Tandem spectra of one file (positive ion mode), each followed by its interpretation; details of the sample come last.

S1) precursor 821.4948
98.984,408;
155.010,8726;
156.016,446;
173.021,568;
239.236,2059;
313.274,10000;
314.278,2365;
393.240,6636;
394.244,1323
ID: Ion formula probably C38H79O14P2+. Confidence 0.87. Retention 450 s.
Peak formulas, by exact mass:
  393.240: C19H38O6P+
  313.274: C19H37O3+
  239.236: C16H31O+
  173.021: C3H10O6P+
  155.010: C3H8O5P+
  98.984: H4O4P+

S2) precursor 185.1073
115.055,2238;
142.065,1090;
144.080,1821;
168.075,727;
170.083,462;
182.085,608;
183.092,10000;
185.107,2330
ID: Ion formula C12H13N2+; adduct and structure open. This scan alone may not settle the call. Retention 215 s.

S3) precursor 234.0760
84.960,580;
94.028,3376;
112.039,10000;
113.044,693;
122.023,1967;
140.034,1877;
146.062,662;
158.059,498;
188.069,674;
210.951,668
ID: Likely formula C12H11NO4 ([M+H]+, ion C12H12NO4+). Confidence 0.88. Retention 229 s.
Peak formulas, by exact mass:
  140.034: C6H6NO3+
  122.023: C6H4NO2+
  112.039: C5H6NO2+
  94.028: C5H4NO+

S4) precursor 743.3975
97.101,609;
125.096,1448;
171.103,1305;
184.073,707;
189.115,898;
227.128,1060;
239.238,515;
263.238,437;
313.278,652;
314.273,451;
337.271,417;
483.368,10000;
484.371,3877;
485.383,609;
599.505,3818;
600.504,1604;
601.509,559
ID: A weak lead: PI 25:1;O2, C34H63O15P, [M+H]+. Confidence 0.65. Retention 446 s.
Peak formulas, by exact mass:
  485.383: C28H53O6+
  483.368: C28H51O6+
  263.238: C18H31O+
  227.128: C12H19O4+
  125.096: C8H13O+
  97.101: C7H13+

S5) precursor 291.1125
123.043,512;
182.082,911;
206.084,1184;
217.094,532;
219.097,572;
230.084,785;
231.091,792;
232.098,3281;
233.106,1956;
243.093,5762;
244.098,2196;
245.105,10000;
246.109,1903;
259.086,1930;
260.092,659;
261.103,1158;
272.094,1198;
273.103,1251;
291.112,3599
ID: Likely formula C18H14N2O2 ([M+H]+, ion C18H15N2O2+). Retention 243 s.

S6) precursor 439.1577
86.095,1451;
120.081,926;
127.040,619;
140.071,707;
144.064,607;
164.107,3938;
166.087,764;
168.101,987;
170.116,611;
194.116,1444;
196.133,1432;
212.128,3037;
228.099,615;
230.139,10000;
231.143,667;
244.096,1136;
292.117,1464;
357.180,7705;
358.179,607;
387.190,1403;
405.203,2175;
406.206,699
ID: Low-mass fragments fit 164.107 C10H14NO+, 140.071 C7H10NO2+, 120.081 C8H10N+. No confident formula. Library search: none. Retention 209 s.

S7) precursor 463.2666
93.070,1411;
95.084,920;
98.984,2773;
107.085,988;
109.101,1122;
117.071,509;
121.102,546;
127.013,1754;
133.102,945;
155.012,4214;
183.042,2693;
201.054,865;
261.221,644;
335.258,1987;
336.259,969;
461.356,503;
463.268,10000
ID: Low-mass fragments fit 109.101 C8H13+, 107.085 C8H11+, 93.070 C7H9+. No confident formula. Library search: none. Retention 433 s.

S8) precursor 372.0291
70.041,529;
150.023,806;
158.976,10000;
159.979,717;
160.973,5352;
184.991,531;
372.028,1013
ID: Tentatively Tetraconazole, FC(F)C(F)(F)OCC(Cn1cncn1)c1ccc(Cl)cc1Cl (C13H11Cl2F4N3O, [M+H]+). Confidence 0.51. Retention 386 s.
Peak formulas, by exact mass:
  372.028: C13H12Cl2F4N3O+ precursor
  160.973: C2HClF3N2O+
  150.023: C4H6ClFN3+
Structure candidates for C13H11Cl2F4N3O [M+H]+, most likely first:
  51% Tetraconazole, FC(F)C(F)(F)OCC(Cn1cncn1)c1ccc(Cl)cc1Cl
  49% other

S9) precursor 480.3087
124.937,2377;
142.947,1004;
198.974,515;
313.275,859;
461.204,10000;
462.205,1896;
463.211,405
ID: Ion formula C23H47NO7P+; adduct and structure open. This scan alone may not settle the call. Much of the strong signal is not assigned to this ion. Retention 433 s.

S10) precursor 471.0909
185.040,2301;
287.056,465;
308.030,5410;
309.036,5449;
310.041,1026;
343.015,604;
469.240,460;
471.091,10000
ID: Likely Kaempferol-3-O-glucoside, O=c1c(OC2OC(CO)C(O)C(O)C2O)c(-c2ccc(O)cc2)oc2cc(O)cc(O)c12 or a close isomer (C21H20O11, [M+Na]+). Likely class: Flavonoids. Confidence 0.82. Retention 249 s.
Peak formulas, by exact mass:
  471.091: C21H20NaO11+ precursor
  309.036: C15H10NaO6+
  308.030: C15H9NaO6+•
  287.056: C15H11O6+
Structure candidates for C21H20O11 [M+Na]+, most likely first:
  82% Kaempferol-3-O-glucoside, O=c1c(OC2OC(CO)C(O)C(O)C2O)c(-c2ccc(O)cc2)oc2cc(O)cc(O)c12
  4% kaempferol 3-O-glucofuranoside, O=c1c(OC2OC(C(O)CO)C(O)C2O)c(-c2ccc(O)cc2)oc2cc(O)cc(O)c12
  14% other

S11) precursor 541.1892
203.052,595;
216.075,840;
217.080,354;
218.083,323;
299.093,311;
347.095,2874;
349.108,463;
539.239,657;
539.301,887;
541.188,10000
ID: Likely formula C23H34O13 ([M+Na]+, ion C23H34NaO13+). Confidence 0.74. Retention 241 s.
Peak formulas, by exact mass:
  541.188: C23H34NaO13+ precursor
  347.095: C12H20NaO10+
  216.075: C11H13NaO3+•
  203.052: C6H12NaO6+

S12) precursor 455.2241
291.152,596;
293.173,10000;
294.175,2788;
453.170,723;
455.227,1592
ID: Likely formula C21H36O9 ([M+Na]+, ion C21H36NaO9+). This scan alone may not settle the call. Confidence 0.76. Retention 265 s.
Peak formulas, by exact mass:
  455.227: C21H36NaO9+ precursor
  293.173: C15H26NaO4+
Structure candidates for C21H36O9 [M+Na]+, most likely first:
  12% Glucosyl (2E,6E,10x)-10,11-dihydroxy-2,6-farnesadienoate, CC(=CC(=O)OC1OC(CO)C(O)C(O)C1O)CCC=C(C)CCC(O)C(C)(C)O
  88% other

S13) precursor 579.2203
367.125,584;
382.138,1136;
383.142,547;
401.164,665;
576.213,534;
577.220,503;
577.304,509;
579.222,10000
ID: Ion formula probably C30H36NaO10+. Retention 247 s.

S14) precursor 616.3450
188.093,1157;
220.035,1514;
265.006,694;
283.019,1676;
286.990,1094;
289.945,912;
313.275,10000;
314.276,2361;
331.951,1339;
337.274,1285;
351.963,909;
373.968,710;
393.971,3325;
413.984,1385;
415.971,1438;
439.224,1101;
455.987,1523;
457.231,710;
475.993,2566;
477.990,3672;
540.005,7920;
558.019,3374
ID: Ion formula C27H55NO12P+; adduct and structure open. Much of the strong signal is not assigned to this ion. Retention 405 s.

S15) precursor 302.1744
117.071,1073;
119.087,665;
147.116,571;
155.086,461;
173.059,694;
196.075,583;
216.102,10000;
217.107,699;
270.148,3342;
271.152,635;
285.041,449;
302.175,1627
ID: Likely Spirotetramat BYI08330-enol, COC1CCC2(CC1)NC(=O)C(c1cc(C)ccc1C)=C2O (C18H23NO3, [M+H]+). Likely class: Benzene and substituted derivatives. Confidence 0.81. Retention 296 s.
Peak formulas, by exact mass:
  302.175: C18H24NO3+ precursor
  270.148: C17H20NO2+
  216.102: C13H14NO2+
  173.059: C11H9O2+
  155.086: C12H11+
  147.116: C11H15+
  117.071: C9H9+
Structure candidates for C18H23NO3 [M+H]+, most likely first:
  81% Spirotetramat BYI08330-enol, COC1CCC2(CC1)NC(=O)C(c1cc(C)ccc1C)=C2O
  5% COC1CCC2(C1)NC(=O)C(c1c(C)cc(C)cc1C)C2=O
  14% other

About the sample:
Source given for the study: food metagenome
Instrument: maXis
Preparation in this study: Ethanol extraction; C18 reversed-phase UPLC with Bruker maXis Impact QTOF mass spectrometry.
Extract: ethanol
Method: C18 RP-UPLC, Bruker maXis Impact QTOF
Material: food
Data set: ONR - Human Diet - QTOF
Accession: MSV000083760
